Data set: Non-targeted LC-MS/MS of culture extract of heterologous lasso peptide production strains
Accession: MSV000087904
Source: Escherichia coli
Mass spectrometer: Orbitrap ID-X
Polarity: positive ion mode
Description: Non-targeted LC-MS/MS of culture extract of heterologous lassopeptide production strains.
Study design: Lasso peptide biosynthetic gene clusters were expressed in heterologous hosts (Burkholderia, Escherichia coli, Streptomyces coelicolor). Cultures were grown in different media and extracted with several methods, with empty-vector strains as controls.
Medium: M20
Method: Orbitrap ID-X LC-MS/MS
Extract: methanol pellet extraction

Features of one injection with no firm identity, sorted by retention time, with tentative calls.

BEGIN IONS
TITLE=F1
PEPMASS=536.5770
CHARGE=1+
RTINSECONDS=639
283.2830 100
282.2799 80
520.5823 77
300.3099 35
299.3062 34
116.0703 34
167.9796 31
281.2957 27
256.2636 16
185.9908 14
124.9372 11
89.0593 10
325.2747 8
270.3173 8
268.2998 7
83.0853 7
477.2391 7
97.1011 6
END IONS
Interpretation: Ion formula probably C36H74NO+. Some main peaks are unassigned, so the spectrum may be mixed.

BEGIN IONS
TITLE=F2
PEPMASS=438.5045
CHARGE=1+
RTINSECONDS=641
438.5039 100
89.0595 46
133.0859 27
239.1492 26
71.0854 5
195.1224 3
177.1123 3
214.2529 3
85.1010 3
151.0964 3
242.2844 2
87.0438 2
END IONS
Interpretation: Low-mass fragments fit 151.0964 C6H15O4+, 133.0859 C6H13O3+, 89.0595 C4H9O2+, 85.1010 C6H13+, 71.0854 C5H11+.

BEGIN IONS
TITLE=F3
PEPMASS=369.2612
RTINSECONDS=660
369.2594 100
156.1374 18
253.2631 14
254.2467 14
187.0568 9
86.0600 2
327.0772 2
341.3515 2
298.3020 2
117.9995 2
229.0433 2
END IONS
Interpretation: Low-mass fragments fit 86.0600 C4H8NO+.

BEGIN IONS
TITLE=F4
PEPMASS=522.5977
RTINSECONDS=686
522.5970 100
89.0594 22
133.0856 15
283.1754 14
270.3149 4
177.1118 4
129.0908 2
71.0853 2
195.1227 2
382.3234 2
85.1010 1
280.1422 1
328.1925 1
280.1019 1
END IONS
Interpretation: Ion formula probably C36H76N+.

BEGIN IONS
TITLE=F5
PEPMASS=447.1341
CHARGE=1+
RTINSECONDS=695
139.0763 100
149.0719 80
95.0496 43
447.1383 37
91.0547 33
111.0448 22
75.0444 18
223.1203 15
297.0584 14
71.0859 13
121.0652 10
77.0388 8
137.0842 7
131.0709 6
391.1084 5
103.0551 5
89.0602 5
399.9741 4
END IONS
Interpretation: Low-mass fragments fit 121.0652 C8H9O+, 95.0496 C6H7O+, 91.0547 C7H7+, 77.0388 C6H5+, 75.0444 C3H7O2+, 71.0859 C5H11+.

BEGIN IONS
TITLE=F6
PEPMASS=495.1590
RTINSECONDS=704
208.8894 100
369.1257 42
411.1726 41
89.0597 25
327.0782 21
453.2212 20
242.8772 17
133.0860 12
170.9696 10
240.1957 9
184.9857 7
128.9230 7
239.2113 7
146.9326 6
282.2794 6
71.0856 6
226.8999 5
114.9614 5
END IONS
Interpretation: Low-mass fragments fit 133.0860 C6H13O3+, 89.0597 C4H9O2+, 71.0856 C5H11+.

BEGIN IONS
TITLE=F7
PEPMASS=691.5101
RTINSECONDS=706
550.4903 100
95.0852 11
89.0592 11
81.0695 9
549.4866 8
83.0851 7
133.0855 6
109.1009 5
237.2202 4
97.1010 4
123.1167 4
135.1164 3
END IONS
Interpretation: Losses from the precursor: C2H8NO4P to 550.4903. Low-mass fragments fit 133.0855 C6H13O3+, 95.0852 C7H11+, 89.0592 C4H9O2+, 83.0851 C6H11+, 81.0695 C6H9+.

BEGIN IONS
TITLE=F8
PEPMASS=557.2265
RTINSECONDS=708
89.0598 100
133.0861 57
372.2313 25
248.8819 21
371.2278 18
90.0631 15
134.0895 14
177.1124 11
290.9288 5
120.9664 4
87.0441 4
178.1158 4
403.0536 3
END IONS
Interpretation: Low-mass fragments fit 133.0861 C6H13O3+, 89.0598 C4H9O2+.

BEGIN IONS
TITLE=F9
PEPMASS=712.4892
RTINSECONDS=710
164.0109 100
120.9678 62 C2H2O4P+
571.4807 45 C32H69NaO4P+
549.4979 43 C32H70O4P+
669.4575 16
89.0608 15
133.0879 11
81.0708 10 C6H9+
95.0868 9
413.2144 7
97.1021 4
83.0862 4 C6H11+
109.1021 4
439.3850 4
146.0000 3
END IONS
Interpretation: Likely formula C37H72NO8P ([M+Na]+, ion C37H72NNaO8P+).

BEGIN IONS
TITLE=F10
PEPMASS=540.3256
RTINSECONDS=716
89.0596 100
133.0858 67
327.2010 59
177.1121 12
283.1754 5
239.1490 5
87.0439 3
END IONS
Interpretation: Low-mass fragments fit 133.0858 C6H13O3+, 89.0596 C4H9O2+.

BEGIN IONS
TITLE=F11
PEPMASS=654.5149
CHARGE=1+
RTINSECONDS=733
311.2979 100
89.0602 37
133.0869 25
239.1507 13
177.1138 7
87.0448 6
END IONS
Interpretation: Ion formula probably C34H72NO10+. This ion alone may not settle the call. Some main peaks are unassigned, so the spectrum may be mixed.

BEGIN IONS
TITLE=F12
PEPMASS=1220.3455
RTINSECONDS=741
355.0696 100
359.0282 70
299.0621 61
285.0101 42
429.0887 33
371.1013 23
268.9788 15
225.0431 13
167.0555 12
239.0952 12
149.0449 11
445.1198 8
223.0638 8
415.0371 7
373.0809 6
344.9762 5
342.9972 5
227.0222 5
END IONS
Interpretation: Likely siloxane background ion.
